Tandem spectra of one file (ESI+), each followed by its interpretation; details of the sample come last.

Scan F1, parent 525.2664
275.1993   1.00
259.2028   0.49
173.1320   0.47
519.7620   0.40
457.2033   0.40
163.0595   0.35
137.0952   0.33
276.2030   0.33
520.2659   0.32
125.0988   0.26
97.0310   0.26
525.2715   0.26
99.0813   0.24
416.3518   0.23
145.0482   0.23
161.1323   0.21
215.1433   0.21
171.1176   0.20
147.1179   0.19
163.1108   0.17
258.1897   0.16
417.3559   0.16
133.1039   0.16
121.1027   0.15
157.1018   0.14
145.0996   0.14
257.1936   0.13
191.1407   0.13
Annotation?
Neutral losses: C5H8 to 457.2033. Low-mass fragments fit 171.1176 C13H15+, 161.1323 C12H17+, 157.1018 C12H13+, 147.1179 C11H15+, 99.0813 C6H11O+. Retention 3.7 min.

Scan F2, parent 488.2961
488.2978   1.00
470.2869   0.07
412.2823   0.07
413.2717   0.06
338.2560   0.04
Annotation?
Likely glycocholic acid, CC(CCC(=O)NCC(=O)O)C1CCC2C3C(O)CC4CC(O)CCC4(C)C3CC(O)C12C or a close isomer (C26H43NO6, [M+Na]+). Confidence 0.78. Retention 4.1 min.
Fragment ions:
488.2978 = precursor
470.2869 = C26H41NNaO5+ (H2O lost)
413.2717 = C26H37O4+ (H6NNaO2 lost)
338.2560 = C16H36NO6+
Ranked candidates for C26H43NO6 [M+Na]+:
22% CC(CCC(=O)NCC(=O)O)C1CCC2C3CC(O)C4CC(O)CCC4(C)C3CC(O)C12C
12% glycohyocholic acid, CC(CCC(=O)NCC(=O)O)C1CCC2C3C(O)C(O)C4CC(O)CCC4(C)C3CCC12C
7% CC(CCC(=O)NCC(=O)O)C1CCC2C3(O)CCC4CC(O)CCC4(C)C3CC(O)C12C
3% glycocholic acid, CC(CCC(=O)NCC(=O)O)C1CCC2C3C(O)CC4CC(O)CCC4(C)C3CC(O)C12C
56% not listed

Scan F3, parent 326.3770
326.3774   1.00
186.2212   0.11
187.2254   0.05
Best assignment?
[M]+ of C22H48N: Didecyl-dimethylammonium, CCCCCCCCCC[N+](C)(C)CCCCCCCCCC, or an isomer much like it. Confidence 0.96. Retention 6.5 min.
Fragment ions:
326.3774 = precursor
186.2212 = C12H28N+
Ranked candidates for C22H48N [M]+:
96% Didecyl-dimethylammonium, CCCCCCCCCC[N+](C)(C)CCCCCCCCCC
4% not listed

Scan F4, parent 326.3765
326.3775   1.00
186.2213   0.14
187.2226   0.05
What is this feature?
[M]+ of C22H48N: Didecyl-dimethylammonium, CCCCCCCCCC[N+](C)(C)CCCCCCCCCC, or an isomer much like it. Class: Organonitrogen compounds. Confidence 0.96. Retention 6.5 min.
Fragment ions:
326.3775 = precursor
186.2213 = C12H28N+
Ranked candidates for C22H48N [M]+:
96% Didecyl-dimethylammonium, CCCCCCCCCC[N+](C)(C)CCCCCCCCCC
4% not listed

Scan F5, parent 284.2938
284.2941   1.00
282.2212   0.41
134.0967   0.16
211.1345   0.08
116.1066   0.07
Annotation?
Ion formula probably C18H38NO+. Retention 7.6 min.

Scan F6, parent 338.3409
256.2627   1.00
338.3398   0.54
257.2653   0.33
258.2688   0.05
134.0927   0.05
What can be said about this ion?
Composition C22H44NO+; not identified further. A better scan would help confirm this. Confidence 0.97. Retention 8.4 min.
Fragment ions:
338.3398 = precursor
256.2627 = C16H34NO+ (C6H10 lost)
Ranked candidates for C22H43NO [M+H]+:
30% N-cyclohexylhexadecanamide, CCCCCCCCCCCCCCCC(=O)NC1CCCCC1
70% not listed

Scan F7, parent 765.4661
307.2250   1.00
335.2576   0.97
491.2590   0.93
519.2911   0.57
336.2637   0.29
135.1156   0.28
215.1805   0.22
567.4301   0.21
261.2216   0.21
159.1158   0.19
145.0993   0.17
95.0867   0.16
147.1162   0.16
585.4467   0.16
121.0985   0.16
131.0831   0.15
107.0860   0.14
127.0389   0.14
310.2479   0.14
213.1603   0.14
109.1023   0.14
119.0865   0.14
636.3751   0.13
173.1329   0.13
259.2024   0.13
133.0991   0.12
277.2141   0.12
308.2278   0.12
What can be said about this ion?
Ion formula probably C42H70O10P+. Confidence 0.59. Retention 8.4 min.
Fragment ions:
491.2590 = C27H40O6P+
335.2576 = C21H35O3+
307.2250 = C19H31O3+
277.2141 = C18H29O2+
261.2216 = C18H29O+
215.1805 = C16H23+
173.1329 = C13H17+
159.1158 = C12H15+
147.1162 = C11H15+
135.1156 = C10H15+
127.0389 = C6H7O3+
119.0865 = C9H11+
109.1023 = C8H13+
107.0860 = C8H11+
95.0867 = C7H11+

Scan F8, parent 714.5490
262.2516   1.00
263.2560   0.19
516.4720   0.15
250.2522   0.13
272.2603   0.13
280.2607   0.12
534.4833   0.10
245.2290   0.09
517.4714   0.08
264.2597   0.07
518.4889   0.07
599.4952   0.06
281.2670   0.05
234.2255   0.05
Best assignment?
A weak lead: HexCer 34:2;O3, C40H75NO9, [M+H]+. Confidence 0.51. Retention 8.7 min.
Fragment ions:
534.4833 = C34H64NO3+
518.4889 = C34H64NO2+
272.2603 = C16H34NO2+
262.2516 = C18H32N+
250.2522 = C17H32N+

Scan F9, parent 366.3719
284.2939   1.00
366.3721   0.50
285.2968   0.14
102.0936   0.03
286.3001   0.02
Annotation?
Likely N-cyclohexyloctadecanamide, CCCCCCCCCCCCCCCCCC(=O)NC1CCCCC1 or a close isomer (C24H47NO, [M+H]+). Class: Fatty Acyls. Confidence 0.78. Retention 9.0 min.
Fragment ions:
366.3721 = precursor
284.2939 = C18H38NO+ (C6H10 lost)
Ranked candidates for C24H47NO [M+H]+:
78% N-cyclohexyloctadecanamide, CCCCCCCCCCCCCCCCCC(=O)NC1CCCCC1
22% not listed

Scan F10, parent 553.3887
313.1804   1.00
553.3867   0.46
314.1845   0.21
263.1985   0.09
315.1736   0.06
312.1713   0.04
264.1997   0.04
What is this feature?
Ion C30H58NaO5S+, likely [M+Na]+ of C30H58O5S; structure open. Confidence 0.71. Retention 9.3 min.
Fragment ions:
553.3867 = precursor
313.1804 = C15H30NaO3S+
Ranked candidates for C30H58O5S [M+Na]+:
37% Didodecyl 3,3'-sulphinylbispropionate, CCCCCCCCCCCCOC(=O)CC[S+]([O-])CCC(=O)OCCCCCCCCCCCC
63% not listed

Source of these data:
Species: Solanum lycopersicum
Acquired on: maXis
Preparation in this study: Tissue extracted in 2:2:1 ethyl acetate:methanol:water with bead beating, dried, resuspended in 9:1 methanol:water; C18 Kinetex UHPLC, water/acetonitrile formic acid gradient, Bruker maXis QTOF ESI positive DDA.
Material: petiole
Method: maXis QTOF, C18, positive mode
Dataset: 3D Nightshade MaXis
Tags: Plant, Metabolomics, Untargeted Metabolomics, Nightshade
MassIVE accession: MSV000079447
